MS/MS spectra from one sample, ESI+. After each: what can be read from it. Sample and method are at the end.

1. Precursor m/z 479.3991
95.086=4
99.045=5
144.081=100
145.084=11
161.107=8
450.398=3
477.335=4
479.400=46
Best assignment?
C32H51N2O+; most likely C32H50N2O as [M+H]+. No structure assigned. (p = 0.86). Eluted at 16.8 min.
Peak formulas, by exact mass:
- m/z 479.400 C32H51N2O+ precursor
- m/z 161.107 C10H13N2+
- m/z 144.081 C10H10N+

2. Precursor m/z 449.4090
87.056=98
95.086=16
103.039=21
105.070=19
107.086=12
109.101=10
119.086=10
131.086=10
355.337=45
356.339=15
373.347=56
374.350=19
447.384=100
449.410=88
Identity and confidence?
Low-mass fragments fit 131.086 C10H11+, 119.086 C9H11+, 109.101 C8H13+, 107.086 C8H11+, 105.070 C8H9+, 103.039 C4H7O3+, 95.086 C7H11+, 87.056 C3H7N2O+. No formula scored well. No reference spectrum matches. Eluted at 16.9 min.

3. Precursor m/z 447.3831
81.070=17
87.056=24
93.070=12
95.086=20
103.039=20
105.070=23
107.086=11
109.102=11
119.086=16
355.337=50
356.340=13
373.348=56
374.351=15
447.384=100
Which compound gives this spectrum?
Low-mass fragments fit 119.086 C9H11+, 109.102 C8H13+, 107.086 C8H11+, 105.070 C8H9+, 103.039 C4H7O3+, 95.086 C7H11+, 93.070 C7H9+, 87.056 C3H7N2O+, 81.070 C6H9+. No formula scored well. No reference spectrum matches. Eluted at 16.9 min.

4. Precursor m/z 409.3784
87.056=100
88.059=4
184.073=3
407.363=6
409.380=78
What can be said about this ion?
Low-mass fragments fit 87.056 C3H7N2O+. Formula candidates: C25H49N2O2+ 0.71. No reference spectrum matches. Eluted at 17.0 min.

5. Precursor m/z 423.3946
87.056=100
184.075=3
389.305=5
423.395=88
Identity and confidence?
Low-mass fragments fit 87.056 C3H7N2O+. Formula candidates: C26H51N2O2+ 0.45. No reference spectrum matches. Eluted at 17.1 min.

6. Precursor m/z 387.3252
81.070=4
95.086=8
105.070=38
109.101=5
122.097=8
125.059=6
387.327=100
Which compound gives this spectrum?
Ion formula probably C26H43O2+. (p = 0.66). Eluted at 17.4 min.
Peak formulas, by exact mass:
- m/z 387.327 C26H43O2+ precursor
- m/z 125.059 C7H9O2+
- m/z 109.101 C8H13+
- m/z 105.070 C8H9+
- m/z 95.086 C7H11+
- m/z 81.070 C6H9+

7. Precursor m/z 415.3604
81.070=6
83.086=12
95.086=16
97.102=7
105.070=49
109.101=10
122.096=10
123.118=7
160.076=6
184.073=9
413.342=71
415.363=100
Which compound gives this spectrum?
Low-mass fragments fit 122.096 C8H12N+, 109.101 C8H13+, 105.070 C8H9+, 97.102 C7H13+, 95.086 C7H11+, 83.086 C6H11+, 81.070 C6H9+. No formula scored well. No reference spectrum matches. Eluted at 17.4 min.

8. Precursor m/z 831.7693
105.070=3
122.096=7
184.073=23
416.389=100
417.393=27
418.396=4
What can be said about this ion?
C56H99N2O2+; most likely C28H49NO as [2M+H]+. No structure assigned. Another ion of the same compound would help confirm this. (p = 0.81). Eluted at 17.6 min.
Peak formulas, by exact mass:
- m/z 416.389 C28H50NO+
- m/z 122.096 C8H12N+

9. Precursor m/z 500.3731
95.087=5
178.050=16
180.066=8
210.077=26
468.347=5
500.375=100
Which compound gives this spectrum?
Mass differences fit CH4O to 468.347. Formula candidates: C31H50NO4+ 0.54. The first would be C31H49NO4 as [M+H]+. Under C31H50NO4+: assigned ions: 468.347 C30H46NO3+, 210.077 C10H12NO4+, 180.066 C9H10NO3+, 178.050 C9H8NO3+. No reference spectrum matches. Eluted at 17.6 min.

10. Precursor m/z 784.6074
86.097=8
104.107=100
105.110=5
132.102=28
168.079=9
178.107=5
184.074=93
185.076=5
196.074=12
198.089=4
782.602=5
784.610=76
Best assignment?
Low-mass fragments fit 132.102 C6H14NO2+, 104.107 C5H14NO+, 86.097 C5H12N+. Often a marker: 104.107 (choline); isomers are possible. No formula scored well. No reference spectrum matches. Eluted at 17.8 min.

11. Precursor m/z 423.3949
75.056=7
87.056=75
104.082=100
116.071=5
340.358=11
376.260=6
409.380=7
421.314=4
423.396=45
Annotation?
Formula candidates: C26H51N2O2+ 0.58. Under C26H51N2O2+: peaks explained: 409.380 C25H49N2O2+, 340.358 C22H46NO+, 116.071 C5H10NO2+, 87.056 C3H7N2O+, 75.056 C2H7N2O+. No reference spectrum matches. Eluted at 17.8 min.

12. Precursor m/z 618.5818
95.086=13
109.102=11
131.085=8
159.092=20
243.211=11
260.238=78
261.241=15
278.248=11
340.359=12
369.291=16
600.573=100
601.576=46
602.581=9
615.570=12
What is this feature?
A weak lead: Cer 40:3;O2, C40H75NO3, [M+H]+. (p = 0.57). Eluted at 17.9 min.
Peak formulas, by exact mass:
- m/z 600.573 C40H74NO2+
- m/z 340.359 C22H46NO+
- m/z 278.248 C18H32NO+
- m/z 260.238 C18H30N+
- m/z 243.211 C18H27+
- m/z 131.085 C10H11+
- m/z 109.102 C8H13+
- m/z 95.086 C7H11+

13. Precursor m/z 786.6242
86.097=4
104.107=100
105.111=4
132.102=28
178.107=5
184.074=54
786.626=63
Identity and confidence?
Low-mass fragments fit 132.102 C6H14NO2+, 104.107 C5H14NO+. Often a marker: 104.107 (choline); isomers are possible. No formula scored well. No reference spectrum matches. Eluted at 18.0 min.

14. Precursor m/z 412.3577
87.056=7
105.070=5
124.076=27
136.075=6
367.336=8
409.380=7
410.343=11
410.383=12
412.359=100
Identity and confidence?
Mass differences fit CH3NO to 367.336. Low-mass fragments fit 124.076 C7H10NO+, 105.070 C8H9+, 87.056 C3H7N2O+. No formula scored well. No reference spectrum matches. Eluted at 18.0 min.

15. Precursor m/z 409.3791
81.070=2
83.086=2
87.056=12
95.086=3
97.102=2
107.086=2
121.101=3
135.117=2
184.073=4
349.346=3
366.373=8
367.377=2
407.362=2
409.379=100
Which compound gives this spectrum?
Mass differences fit HNCO to 366.373. Low-mass fragments fit 135.117 C10H15+, 121.101 C9H13+, 107.086 C8H11+, 95.086 C7H11+, 87.056 C3H7N2O+, 83.086 C6H11+, 81.070 C6H9+. No formula scored well. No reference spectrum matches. Eluted at 18.1 min.

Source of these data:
Organism or sample type: Callyspongia (sponge)
Preparation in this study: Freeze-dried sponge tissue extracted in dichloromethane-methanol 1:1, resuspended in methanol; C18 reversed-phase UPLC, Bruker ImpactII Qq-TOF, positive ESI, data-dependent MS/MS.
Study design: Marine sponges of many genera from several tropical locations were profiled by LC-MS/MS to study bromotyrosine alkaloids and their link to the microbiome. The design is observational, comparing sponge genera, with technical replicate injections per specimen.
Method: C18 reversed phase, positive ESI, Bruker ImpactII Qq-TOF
Material: frozen sponge tissue
Setting: Solomon Islands
Extract: dichloromethane-methanol (1:1)
Study: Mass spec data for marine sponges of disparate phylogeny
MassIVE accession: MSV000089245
